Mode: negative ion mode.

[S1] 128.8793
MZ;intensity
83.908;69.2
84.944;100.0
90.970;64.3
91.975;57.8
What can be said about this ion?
Likely inorganic or metal-containing ion. Estimated probability 0.65. The spectrum may be mixed. tR 23.6 min. CE 53.

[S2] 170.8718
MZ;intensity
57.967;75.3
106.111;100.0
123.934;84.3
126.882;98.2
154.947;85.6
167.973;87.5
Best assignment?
Likely inorganic or metal-containing ion. Estimated probability 0.65. tR 22.3 min. CE 53.

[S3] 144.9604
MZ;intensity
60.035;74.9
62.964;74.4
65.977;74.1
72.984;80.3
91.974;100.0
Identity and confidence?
Likely inorganic or metal-containing ion. Estimated probability 0.65. The spectrum may be mixed. tR 23.4 min. CE 53.

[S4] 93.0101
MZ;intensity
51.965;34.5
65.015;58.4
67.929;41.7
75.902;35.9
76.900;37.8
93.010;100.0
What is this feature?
Likely inorganic or metal-containing ion. Estimated probability 0.65. The spectrum may be mixed. tR 30.7 min. CE 53.

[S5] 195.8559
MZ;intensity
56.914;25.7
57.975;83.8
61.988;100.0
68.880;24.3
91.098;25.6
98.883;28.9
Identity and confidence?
Likely inorganic or metal-containing ion. Estimated probability 0.65. tR 24.3 min. CE 53.

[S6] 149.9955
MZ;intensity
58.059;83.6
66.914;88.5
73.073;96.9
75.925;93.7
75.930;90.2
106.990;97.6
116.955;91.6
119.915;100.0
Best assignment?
Likely inorganic or metal-containing ion. Estimated probability 0.65. tR 30.7 min. CE 53.

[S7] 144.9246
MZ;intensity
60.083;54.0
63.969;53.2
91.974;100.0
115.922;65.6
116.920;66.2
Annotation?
Likely inorganic or metal-containing ion. Estimated probability 0.65. The spectrum may be mixed. tR 31.9 min. CE 53.

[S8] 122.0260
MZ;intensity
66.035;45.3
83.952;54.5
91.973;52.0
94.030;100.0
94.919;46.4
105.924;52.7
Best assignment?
Likely inorganic or metal-containing ion. Estimated probability 0.65. tR 24.6 min. CE 53.

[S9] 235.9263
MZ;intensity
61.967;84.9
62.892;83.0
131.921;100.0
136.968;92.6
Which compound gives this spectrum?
Likely inorganic or metal-containing ion. Estimated probability 0.65. tR 21.5 min. CE 53.

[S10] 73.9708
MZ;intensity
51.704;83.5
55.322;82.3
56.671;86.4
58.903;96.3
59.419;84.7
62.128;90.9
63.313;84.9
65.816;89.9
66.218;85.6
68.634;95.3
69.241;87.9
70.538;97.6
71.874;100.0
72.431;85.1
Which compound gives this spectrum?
Likely inorganic or metal-containing ion. Estimated probability 0.65. tR 30.9 min. CE 53.

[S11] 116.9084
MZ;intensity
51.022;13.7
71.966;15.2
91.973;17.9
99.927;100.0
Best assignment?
Likely inorganic or metal-containing ion. Estimated probability 0.65. The spectrum may be mixed. tR 29.0 min. CE 53.

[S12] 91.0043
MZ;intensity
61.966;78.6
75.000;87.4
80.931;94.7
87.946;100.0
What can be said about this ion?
Likely inorganic or metal-containing ion. Estimated probability 0.65. tR 22.5 min. CE 53.

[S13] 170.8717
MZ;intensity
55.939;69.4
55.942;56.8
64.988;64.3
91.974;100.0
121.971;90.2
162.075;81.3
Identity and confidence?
Likely inorganic or metal-containing ion. Estimated probability 0.65. tR 23.5 min. CE 53.

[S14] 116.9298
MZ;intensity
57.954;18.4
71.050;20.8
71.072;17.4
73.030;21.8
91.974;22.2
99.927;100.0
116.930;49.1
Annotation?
Unknown. The spectrum may be mixed. tR 26.7 min. CE 53.

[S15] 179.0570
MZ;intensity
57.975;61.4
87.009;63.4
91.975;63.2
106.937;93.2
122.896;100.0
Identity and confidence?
Ion formula probably C7H7N4O2-. This ion alone may not settle the call. Much of the strong signal is not assigned to this ion. The spectrum may be mixed. tR 22.7 min. CE 53.

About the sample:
Organism: Rattus norvegicus
Mass spectrometer: Thermo Q Exactive Orbitrap
Material: serum
Time: 3 weeks treatment
Health: control (group housed)
Treatment: vehicle (saline)
Sample: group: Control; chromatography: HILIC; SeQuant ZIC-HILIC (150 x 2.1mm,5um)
Data set: Potential serum metabolite markers and predictive features of depressive-like behavior and effective fluoxetine treatment in chronically socially isolated rats
Repository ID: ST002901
